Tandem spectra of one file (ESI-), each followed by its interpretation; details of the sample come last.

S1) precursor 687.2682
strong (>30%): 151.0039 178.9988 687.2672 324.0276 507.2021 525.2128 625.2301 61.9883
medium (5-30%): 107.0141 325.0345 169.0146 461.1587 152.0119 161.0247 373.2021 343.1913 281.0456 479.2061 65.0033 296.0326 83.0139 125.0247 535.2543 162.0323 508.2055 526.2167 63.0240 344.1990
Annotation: Low-mass fragments fit 125.0247 C6H5O3-, 83.0139 C4H3O2-, 63.0240 C5H3-. Formula: undetermined. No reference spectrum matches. CE 27.5.

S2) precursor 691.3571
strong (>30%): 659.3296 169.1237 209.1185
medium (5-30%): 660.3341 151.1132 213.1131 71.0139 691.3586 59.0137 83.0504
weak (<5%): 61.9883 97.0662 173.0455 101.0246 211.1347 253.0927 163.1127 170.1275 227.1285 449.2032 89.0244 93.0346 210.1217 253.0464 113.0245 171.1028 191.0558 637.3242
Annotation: A weak lead: MGDG 24:3;O5, C33H56O15, [M-H]-. CE 27.5.
Assigned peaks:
- m/z 59.0137 C2H3O2-
- m/z 71.0139 C3H3O2-
- m/z 83.0504 C5H7O-
- m/z 97.0662 C6H9O-
- m/z 101.0246 C4H5O3-
- m/z 151.1132 C10H15O-
- m/z 163.1127 C11H15O-
- m/z 169.1237 C10H17O2-
- m/z 173.0455 C7H9O5-
- m/z 209.1185 C12H17O3-
- m/z 211.1347 C12H19O3-
- m/z 213.1131 C11H17O4-
- m/z 253.0927 C9H17O8-
- m/z 659.3296 C32H51O14-
- m/z 691.3586 C33H55O15- precursor

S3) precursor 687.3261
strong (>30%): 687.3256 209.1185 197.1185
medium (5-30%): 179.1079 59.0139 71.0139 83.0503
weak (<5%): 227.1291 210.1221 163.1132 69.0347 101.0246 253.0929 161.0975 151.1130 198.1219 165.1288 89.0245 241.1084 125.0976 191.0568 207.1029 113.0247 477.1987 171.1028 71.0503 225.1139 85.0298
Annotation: Ion C33H51O15-, likely [M-H]- of C33H52O15; structure open. CE 27.5.
Assigned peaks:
- m/z 59.0139 C2H3O2-
- m/z 69.0347 C4H5O-
- m/z 71.0139 C3H3O2-
- m/z 83.0503 C5H7O-
- m/z 89.0245 C3H5O3-
- m/z 101.0246 C4H5O3-
- m/z 151.1130 C10H15O-
- m/z 161.0975 C11H13O-
- m/z 163.1132 C11H15O-
- m/z 165.1288 C11H17O-
- m/z 179.1079 C11H15O2-
- m/z 197.1185 C11H17O3-
- m/z 209.1185 C12H17O3-
- m/z 227.1291 C12H19O4-
- m/z 241.1084 C12H17O5-
- m/z 253.0929 C9H17O8-
- m/z 687.3256 C33H51O15- precursor

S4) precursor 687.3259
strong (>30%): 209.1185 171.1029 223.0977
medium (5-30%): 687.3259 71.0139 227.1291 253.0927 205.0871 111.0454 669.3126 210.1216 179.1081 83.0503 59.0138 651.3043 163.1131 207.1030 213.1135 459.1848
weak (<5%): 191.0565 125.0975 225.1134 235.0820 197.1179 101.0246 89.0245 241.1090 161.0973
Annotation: Ion C33H51O15-, likely [M-H]- of C33H52O15; structure open. CE 27.5.
Assigned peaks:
- m/z 59.0138 C2H3O2-
- m/z 71.0139 C3H3O2-
- m/z 83.0503 C5H7O-
- m/z 101.0246 C4H5O3-
- m/z 111.0454 C6H7O2-
- m/z 125.0975 C8H13O-
- m/z 163.1131 C11H15O-
- m/z 171.1029 C9H15O3-
- m/z 179.1081 C11H15O2-
- m/z 191.0565 C7H11O6-
- m/z 197.1179 C11H17O3-
- m/z 205.0871 C12H13O3-
- m/z 207.1030 C12H15O3-
- m/z 209.1185 C12H17O3-
- m/z 213.1135 C11H17O4-
- m/z 223.0977 C12H15O4-
- m/z 225.1134 C12H17O4-
- m/z 227.1291 C12H19O4-
- m/z 235.0820 C9H15O7-
- m/z 253.0927 C9H17O8-
- m/z 651.3043 C33H47O13-
- m/z 669.3126 C33H49O14-
- m/z 687.3259 C33H51O15- precursor

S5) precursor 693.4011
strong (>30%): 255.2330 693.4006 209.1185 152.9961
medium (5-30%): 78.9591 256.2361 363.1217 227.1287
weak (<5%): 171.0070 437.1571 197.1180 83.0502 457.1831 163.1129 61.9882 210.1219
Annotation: Tentative composition C34H62O12P-. CE 27.5.
Assigned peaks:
- m/z 78.9591 O3P-
- m/z 152.9961 C3H6O5P-
- m/z 171.0070 C3H8O6P-
- m/z 209.1185 C12H17O3-
- m/z 227.1287 C12H19O4-
- m/z 255.2330 C16H31O2-
- m/z 363.1217 C15H24O8P-
- m/z 437.1571 C18H30O10P-
- m/z 693.4006 C34H62O12P- precursor

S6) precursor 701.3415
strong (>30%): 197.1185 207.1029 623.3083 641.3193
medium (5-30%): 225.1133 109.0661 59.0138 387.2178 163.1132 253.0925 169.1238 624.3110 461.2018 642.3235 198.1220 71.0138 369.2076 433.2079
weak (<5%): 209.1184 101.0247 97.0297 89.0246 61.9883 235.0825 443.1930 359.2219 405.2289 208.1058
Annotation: Tentative formulas, best first: C41H47F2N2O6- (96% of fragment height). Top candidate: [M-H]- of C41H48F2N2O6. If C41H47F2N2O6-: peaks explained: 641.3193 C39H43F2N2O4-, 623.3083 C39H41F2N2O3-, 433.2079 C30H26FN2-, 225.1133 C12H17O4-, 209.1184 C12H17O3-, 207.1029 C12H15O3-, 197.1185 C11H17O3-, 169.1238 C10H17O2-, 109.0661 C7H9O-, 101.0247 C4H5O3-, 97.0297 C5H5O2-, 89.0246 C3H5O3-, 71.0138 C3H3O2-, 59.0138 C2H3O2-. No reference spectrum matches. CE 27.5.

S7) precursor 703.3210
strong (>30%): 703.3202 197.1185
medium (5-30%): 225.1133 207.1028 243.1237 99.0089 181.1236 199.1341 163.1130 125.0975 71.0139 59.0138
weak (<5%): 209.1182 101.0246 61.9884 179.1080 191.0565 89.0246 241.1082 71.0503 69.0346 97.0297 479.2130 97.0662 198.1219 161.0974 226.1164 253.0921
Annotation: Tentative composition C33H51O16-. CE 27.5.
Assigned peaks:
- m/z 59.0138 C2H3O2-
- m/z 69.0346 C4H5O-
- m/z 71.0139 C3H3O2-
- m/z 71.0503 C4H7O-
- m/z 89.0246 C3H5O3-
- m/z 97.0297 C5H5O2-
- m/z 97.0662 C6H9O-
- m/z 99.0089 C4H3O3-
- m/z 101.0246 C4H5O3-
- m/z 125.0975 C8H13O-
- m/z 161.0974 C11H13O-
- m/z 163.1130 C11H15O-
- m/z 179.1080 C11H15O2-
- m/z 181.1236 C11H17O2-
- m/z 191.0565 C7H11O6-
- m/z 197.1185 C11H17O3-
- m/z 199.1341 C11H19O3-
- m/z 207.1028 C12H15O3-
- m/z 209.1182 C12H17O3-
- m/z 225.1133 C12H17O4-
- m/z 241.1082 C12H17O5-
- m/z 243.1237 C12H19O5-
- m/z 253.0921 C9H17O8-
- m/z 479.2130 C21H35O12-
- m/z 703.3202 C33H51O16- precursor

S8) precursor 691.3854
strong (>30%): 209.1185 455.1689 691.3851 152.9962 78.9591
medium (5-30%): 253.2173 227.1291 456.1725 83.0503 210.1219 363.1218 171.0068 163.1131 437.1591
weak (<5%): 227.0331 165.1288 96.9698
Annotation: Tentative composition C34H60O12P-. CE 27.5.
Assigned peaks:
- m/z 78.9591 O3P-
- m/z 83.0503 C5H7O-
- m/z 152.9962 C3H6O5P-
- m/z 163.1131 C11H15O-
- m/z 171.0068 C3H8O6P-
- m/z 209.1185 C12H17O3-
- m/z 227.0331 C6H12O7P-
- m/z 227.1291 C12H19O4-
- m/z 253.2173 C16H29O2-
- m/z 363.1218 C15H24O8P-
- m/z 437.1591 C18H30O10P-
- m/z 455.1689 C18H32O11P-
- m/z 691.3851 C34H60O12P- precursor

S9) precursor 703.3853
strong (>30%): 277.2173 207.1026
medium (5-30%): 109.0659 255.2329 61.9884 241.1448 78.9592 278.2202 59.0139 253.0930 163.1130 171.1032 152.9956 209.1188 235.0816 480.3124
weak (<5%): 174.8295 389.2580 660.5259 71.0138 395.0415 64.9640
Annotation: Low-mass fragments fit 171.1032 C9H15O3-, 163.1130 C11H15O-, 109.0659 C7H9O-, 59.0139 C2H3O2-. Formula: undetermined. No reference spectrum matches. CE 27.5.

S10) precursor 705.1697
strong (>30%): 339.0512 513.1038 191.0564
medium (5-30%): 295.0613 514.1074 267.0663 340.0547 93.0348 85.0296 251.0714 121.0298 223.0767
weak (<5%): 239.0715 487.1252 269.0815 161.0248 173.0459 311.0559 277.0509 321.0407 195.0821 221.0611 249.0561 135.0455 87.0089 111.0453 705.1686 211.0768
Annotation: Tentative composition C32H33O18-. CE 27.5.
Assigned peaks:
- m/z 85.0296 C4H5O2-
- m/z 93.0348 C6H5O-
- m/z 121.0298 C7H5O2-
- m/z 161.0248 C9H5O3-
- m/z 191.0564 C7H11O6-
- m/z 223.0767 C15H11O2-
- m/z 239.0715 C15H11O3-
- m/z 251.0714 C16H11O3-
- m/z 267.0663 C16H11O4-
- m/z 269.0815 C16H13O4-
- m/z 295.0613 C17H11O5-
- m/z 339.0512 C18H11O7-
- m/z 487.1252 C24H23O11-
- m/z 513.1038 C25H21O12-
- m/z 705.1686 C32H33O18- precursor

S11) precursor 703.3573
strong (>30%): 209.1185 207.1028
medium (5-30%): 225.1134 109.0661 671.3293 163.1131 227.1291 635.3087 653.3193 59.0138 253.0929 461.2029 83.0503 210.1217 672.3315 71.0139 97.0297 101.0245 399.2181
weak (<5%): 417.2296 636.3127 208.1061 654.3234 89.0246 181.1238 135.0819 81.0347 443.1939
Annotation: Tentative composition C34H55O15-. CE 27.5.
Assigned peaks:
- m/z 59.0138 C2H3O2-
- m/z 71.0139 C3H3O2-
- m/z 83.0503 C5H7O-
- m/z 97.0297 C5H5O2-
- m/z 101.0245 C4H5O3-
- m/z 109.0661 C7H9O-
- m/z 163.1131 C11H15O-
- m/z 207.1028 C12H15O3-
- m/z 209.1185 C12H17O3-
- m/z 225.1134 C12H17O4-
- m/z 227.1291 C12H19O4-
- m/z 253.0929 C9H17O8-
- m/z 417.2296 C24H33O6-
- m/z 461.2029 C21H33O11-
- m/z 635.3087 C33H47O12-
- m/z 653.3193 C33H49O13-
- m/z 671.3293 C33H51O14-

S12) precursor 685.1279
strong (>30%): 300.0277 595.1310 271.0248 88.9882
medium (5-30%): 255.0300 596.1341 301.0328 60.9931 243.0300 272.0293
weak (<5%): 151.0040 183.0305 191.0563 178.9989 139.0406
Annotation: Tentative composition C28H29O20-. CE 27.5.
Assigned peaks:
- m/z 60.9931 CHO3-
- m/z 88.9882 C2HO4-
- m/z 243.0300 C13H7O5-
- m/z 300.0277 C15H8O7-•
- m/z 595.1310 C26H27O16-

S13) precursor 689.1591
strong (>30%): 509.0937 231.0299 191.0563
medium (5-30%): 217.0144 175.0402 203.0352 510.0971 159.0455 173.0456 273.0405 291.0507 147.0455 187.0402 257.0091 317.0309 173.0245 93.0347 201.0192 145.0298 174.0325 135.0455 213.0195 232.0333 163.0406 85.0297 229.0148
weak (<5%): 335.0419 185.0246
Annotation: Low-mass fragments fit 93.0347 C6H5O-, 85.0297 C4H5O2-. Formula: undetermined. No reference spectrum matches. CE 27.5.

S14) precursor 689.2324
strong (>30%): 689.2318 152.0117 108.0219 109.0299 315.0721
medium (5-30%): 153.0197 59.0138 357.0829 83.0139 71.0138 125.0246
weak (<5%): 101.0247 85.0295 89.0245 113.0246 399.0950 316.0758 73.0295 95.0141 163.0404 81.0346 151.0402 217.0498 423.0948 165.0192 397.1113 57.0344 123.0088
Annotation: Low-mass fragments fit 125.0246 C6H5O3-, 109.0299 C6H5O2-, 101.0247 C4H5O3-, 89.0245 C3H5O3-, 85.0295 C4H5O2-, 83.0139 C4H3O2-, 71.0138 C3H3O2-, 59.0138 C2H3O2-. Tentative formulas, best first: C29H42N2O15P- (100% of fragment height). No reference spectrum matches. CE 27.5.

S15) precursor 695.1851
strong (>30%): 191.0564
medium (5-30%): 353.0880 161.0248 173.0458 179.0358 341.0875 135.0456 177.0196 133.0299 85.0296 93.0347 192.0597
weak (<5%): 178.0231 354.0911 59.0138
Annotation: Ion C31H35O18-, likely [M-H]- of C31H36O18; structure open. CE 27.5.
Assigned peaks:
- m/z 85.0296 C4H5O2-
- m/z 93.0347 C6H5O-
- m/z 133.0299 C8H5O2-
- m/z 135.0456 C8H7O2-
- m/z 161.0248 C9H5O3-
- m/z 173.0458 C7H9O5-
- m/z 177.0196 C9H5O4-
- m/z 179.0358 C9H7O4-
- m/z 191.0564 C7H11O6-
- m/z 341.0875 C15H17O9-
- m/z 353.0880 C16H17O9-

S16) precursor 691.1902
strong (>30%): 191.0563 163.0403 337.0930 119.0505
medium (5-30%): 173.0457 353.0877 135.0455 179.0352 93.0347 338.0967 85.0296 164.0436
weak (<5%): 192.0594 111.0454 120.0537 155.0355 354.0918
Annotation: Ion C32H35O17-, likely [M-H]- of C32H36O17; structure open. Class: Organooxygen compounds. CE 27.5.
Assigned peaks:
- m/z 85.0296 C4H5O2-
- m/z 93.0347 C6H5O-
- m/z 111.0454 C6H7O2-
- m/z 119.0505 C8H7O-
- m/z 135.0455 C8H7O2-
- m/z 163.0403 C9H7O3-
- m/z 173.0457 C7H9O5-
- m/z 179.0352 C9H7O4-
- m/z 191.0563 C7H11O6-
- m/z 337.0930 C16H17O8-
- m/z 353.0877 C16H17O9-

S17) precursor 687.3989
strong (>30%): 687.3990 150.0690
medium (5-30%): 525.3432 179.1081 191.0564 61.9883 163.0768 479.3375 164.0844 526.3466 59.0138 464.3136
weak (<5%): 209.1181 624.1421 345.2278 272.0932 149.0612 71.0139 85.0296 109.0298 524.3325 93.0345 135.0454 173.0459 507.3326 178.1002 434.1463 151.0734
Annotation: Low-mass fragments fit 173.0459 C7H9O5-, 109.0298 C6H5O2-, 93.0345 C6H5O-, 85.0296 C4H5O2-, 71.0139 C3H3O2-, 59.0138 C2H3O2-. Tentative formulas, best first: C34H60N2O10P- (96% of fragment height). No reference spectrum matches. CE 27.5.

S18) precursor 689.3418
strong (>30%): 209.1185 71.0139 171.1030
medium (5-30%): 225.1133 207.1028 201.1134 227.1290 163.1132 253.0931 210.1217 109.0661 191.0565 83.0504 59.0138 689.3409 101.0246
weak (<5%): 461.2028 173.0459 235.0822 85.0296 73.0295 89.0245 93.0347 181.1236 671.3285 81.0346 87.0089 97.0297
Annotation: Low-mass fragments fit 171.1030 C9H15O3-, 163.1132 C11H15O-, 109.0661 C7H9O-, 101.0246 C4H5O3-, 83.0504 C5H7O-, 71.0139 C3H3O2-, 59.0138 C2H3O2-. Formula: undetermined. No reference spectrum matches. CE 27.5.

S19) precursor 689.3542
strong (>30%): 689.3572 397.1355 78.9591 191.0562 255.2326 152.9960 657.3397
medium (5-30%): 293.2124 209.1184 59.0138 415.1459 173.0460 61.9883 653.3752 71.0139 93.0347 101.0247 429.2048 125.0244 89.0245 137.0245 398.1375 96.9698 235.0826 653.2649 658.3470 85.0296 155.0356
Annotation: Low-mass fragments fit 173.0460 C7H9O5-, 155.0356 C7H7O4-, 125.0244 C6H5O3-, 101.0247 C4H5O3-, 93.0347 C6H5O-, 89.0245 C3H5O3-, 85.0296 C4H5O2-, 71.0139 C3H3O2-, 59.0138 C2H3O2-. Formula: undetermined. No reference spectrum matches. CE 27.5.

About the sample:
Species named by the depositors: Houttuynia cordata
Mass spectrometer: Q Exactive
Project: Reference metabolome of Houttuynia cordata, several tissues, redundant spectra removed
